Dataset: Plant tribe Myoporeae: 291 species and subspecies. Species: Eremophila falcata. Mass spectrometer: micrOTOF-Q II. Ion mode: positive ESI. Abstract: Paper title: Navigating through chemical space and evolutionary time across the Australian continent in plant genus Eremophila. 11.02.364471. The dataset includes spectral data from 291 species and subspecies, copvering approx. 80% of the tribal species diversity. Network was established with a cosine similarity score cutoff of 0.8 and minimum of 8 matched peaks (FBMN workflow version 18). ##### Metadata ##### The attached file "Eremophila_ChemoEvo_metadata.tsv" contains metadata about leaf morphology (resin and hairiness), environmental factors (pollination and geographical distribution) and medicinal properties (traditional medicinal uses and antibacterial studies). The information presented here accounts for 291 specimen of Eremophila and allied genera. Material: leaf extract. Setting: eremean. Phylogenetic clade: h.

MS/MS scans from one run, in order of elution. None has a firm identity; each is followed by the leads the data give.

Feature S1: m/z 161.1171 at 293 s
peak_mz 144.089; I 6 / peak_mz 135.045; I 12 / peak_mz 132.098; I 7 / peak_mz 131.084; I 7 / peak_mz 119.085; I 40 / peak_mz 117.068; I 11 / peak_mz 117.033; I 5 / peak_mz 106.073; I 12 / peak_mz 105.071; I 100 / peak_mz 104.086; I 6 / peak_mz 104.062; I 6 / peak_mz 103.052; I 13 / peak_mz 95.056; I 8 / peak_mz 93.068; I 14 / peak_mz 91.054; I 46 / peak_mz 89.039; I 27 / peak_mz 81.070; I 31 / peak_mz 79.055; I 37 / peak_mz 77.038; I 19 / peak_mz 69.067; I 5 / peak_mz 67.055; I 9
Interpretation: The ion is C8H17O3+. This scan alone may not settle the call.

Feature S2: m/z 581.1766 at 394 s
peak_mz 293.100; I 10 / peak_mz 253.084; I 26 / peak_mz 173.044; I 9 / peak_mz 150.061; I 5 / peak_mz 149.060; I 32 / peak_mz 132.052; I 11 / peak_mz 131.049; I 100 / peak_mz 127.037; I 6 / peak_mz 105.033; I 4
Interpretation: Best ion formula, uncertain: C27H33O14+. Confidence 0.76.
Fragment ions: m/z 105.033 C7H5O+; m/z 131.049 C9H7O+; m/z 149.060 C9H9O2+; m/z 173.044 C7H9O5+; m/z 253.084 C16H13O3+; m/z 293.100 C15H17O6+

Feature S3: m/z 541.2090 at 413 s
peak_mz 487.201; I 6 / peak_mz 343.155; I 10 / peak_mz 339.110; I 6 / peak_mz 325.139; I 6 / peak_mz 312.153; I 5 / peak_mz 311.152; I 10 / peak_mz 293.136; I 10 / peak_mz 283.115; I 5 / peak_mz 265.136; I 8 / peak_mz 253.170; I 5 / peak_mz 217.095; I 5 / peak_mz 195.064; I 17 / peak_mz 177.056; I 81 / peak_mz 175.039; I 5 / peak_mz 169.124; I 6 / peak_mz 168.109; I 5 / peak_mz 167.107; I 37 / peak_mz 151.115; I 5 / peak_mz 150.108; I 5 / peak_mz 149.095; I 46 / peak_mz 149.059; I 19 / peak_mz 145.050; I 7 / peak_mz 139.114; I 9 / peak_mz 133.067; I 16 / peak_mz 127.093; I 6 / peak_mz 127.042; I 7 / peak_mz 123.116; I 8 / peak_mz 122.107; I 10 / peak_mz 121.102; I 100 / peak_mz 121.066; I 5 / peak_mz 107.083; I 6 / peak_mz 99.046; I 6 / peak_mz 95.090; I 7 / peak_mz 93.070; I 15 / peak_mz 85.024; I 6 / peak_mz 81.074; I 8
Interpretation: Best ion formula, uncertain: C22H37O15+. This ion alone may not settle the call. Confidence 0.86.
Fragment ions: m/z 93.070 C7H9+; m/z 99.046 C5H7O2+; m/z 121.066 C8H9O+; m/z 121.102 C9H13+; m/z 123.116 C9H15+; m/z 145.050 C6H9O4+; m/z 149.059 C9H9O2+; m/z 149.095 C10H13O+; m/z 167.107 C10H15O2+; m/z 169.124 C10H17O2+; m/z 175.039 C10H7O3+; m/z 177.056 C10H9O3+; m/z 195.064 C10H11O4+; m/z 293.136 C16H21O5+; m/z 311.152 C16H23O6+; m/z 343.155 C20H23O5+ (loss of C2H14O10); m/z 487.201 C19H35O14+ (loss of C3H2O)

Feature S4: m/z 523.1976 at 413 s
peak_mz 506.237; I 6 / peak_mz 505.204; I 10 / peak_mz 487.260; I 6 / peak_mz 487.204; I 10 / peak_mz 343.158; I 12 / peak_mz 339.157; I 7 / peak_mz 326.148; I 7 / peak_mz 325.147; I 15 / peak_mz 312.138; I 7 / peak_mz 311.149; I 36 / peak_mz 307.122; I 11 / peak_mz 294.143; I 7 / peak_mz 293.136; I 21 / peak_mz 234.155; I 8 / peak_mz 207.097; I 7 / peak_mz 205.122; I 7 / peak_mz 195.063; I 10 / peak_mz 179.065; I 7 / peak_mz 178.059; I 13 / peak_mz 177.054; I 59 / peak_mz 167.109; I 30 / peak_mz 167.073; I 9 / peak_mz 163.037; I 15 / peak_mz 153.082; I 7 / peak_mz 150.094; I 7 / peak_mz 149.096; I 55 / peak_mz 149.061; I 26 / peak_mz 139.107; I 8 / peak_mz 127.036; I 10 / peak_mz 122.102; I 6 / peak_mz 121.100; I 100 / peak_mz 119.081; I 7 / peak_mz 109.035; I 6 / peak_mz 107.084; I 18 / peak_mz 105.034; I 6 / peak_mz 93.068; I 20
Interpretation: Likely formula C22H34O14 ([M+H]+, ion C22H35O14+). Confidence 0.82.
Fragment ions: m/z 93.068 C7H9+; m/z 105.034 C7H5O+; m/z 107.084 C8H11+; m/z 121.100 C9H13+; m/z 149.096 C10H13O+; m/z 177.054 C10H9O3+; m/z 195.063 C10H11O4+; m/z 205.122 C13H17O2+; m/z 293.136 C16H21O5+; m/z 311.149 C16H23O6+; m/z 339.157 C21H23O4+ (loss of CH12O10); m/z 343.158 C13H27O10+ (loss of C9H8O4)

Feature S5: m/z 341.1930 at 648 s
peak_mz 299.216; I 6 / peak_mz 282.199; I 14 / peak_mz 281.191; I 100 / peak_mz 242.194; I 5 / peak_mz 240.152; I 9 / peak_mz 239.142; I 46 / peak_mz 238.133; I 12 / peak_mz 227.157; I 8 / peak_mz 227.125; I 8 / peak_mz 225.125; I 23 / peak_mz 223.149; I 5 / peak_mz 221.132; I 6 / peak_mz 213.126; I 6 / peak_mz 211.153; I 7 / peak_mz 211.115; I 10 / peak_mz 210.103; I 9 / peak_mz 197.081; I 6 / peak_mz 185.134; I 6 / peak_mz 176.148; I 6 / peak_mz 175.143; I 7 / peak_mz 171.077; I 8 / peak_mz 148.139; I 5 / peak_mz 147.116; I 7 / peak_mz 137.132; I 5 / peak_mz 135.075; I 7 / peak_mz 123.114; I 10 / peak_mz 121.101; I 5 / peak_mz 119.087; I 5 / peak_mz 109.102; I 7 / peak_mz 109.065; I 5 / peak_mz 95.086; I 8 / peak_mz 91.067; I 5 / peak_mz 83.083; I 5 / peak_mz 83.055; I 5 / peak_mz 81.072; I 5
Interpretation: Best ion formula, uncertain: C16H30NaO6+. The call may need more than this one scan.

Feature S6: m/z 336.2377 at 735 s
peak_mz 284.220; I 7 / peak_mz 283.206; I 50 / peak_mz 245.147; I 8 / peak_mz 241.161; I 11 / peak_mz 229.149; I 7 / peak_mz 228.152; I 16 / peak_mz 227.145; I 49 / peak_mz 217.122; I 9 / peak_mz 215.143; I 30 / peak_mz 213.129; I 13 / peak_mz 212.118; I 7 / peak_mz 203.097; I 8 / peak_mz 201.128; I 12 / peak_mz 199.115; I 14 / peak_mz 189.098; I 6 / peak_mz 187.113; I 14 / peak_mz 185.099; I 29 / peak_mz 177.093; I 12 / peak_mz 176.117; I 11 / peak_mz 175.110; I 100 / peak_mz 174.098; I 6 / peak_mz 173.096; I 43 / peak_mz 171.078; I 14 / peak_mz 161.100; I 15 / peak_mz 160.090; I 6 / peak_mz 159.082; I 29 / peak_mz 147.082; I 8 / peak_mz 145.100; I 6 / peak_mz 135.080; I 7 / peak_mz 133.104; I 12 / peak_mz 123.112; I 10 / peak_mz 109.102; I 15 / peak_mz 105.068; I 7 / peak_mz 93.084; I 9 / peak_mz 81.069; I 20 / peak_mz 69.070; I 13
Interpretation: Best ion formula, uncertain: C16H34NO6+. The call may need more than this one scan. Some main peaks are unassigned, so the spectrum may be mixed.

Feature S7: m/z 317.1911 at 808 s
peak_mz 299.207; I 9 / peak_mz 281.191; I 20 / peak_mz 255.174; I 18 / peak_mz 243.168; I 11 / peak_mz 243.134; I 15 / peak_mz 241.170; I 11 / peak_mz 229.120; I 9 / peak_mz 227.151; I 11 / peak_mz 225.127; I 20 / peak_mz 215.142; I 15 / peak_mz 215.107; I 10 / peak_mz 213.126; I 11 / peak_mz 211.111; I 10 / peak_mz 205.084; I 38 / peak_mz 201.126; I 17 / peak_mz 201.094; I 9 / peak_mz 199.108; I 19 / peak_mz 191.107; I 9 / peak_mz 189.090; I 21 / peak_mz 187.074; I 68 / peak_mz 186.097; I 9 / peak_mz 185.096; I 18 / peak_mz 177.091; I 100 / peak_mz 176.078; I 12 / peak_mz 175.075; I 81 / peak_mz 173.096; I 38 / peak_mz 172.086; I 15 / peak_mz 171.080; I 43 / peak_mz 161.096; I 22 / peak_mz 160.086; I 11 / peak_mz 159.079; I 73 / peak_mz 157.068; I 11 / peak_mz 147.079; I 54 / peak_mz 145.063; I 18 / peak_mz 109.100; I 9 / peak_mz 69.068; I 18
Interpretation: Probably not a sample metabolite as such: calcium adduct ion, CaC16H34OCl+. Confidence 0.61.

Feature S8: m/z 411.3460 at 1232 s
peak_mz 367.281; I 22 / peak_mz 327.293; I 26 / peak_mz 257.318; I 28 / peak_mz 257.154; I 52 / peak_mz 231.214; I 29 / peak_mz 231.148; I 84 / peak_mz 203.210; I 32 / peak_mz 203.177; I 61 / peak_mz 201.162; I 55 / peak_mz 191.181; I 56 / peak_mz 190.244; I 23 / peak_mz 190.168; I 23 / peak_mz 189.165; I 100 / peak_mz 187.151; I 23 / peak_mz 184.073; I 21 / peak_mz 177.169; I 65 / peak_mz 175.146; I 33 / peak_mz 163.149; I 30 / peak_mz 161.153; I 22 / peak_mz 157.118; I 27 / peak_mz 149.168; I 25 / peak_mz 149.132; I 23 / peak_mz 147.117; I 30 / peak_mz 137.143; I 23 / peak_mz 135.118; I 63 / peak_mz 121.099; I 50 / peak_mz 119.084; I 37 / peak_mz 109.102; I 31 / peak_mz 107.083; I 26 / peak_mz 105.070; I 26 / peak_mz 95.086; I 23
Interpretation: Best ion formula, uncertain: C25H47O4+. Confidence 0.58.
Fragment ions: m/z 95.086 C7H11+; m/z 105.070 C8H9+; m/z 109.102 C8H13+; m/z 119.084 C9H11+; m/z 121.099 C9H13+; m/z 135.118 C10H15+; m/z 147.117 C11H15+; m/z 149.132 C11H17+; m/z 161.153 C9H21O2+; m/z 163.149 C12H19+; m/z 175.146 C13H19+; m/z 189.165 C14H21+; m/z 191.181 C14H23+; m/z 201.162 C15H21+; m/z 327.293 C20H39O3+ (loss of C5H8O); m/z 367.281 C22H39O4+ (loss of C3H8)
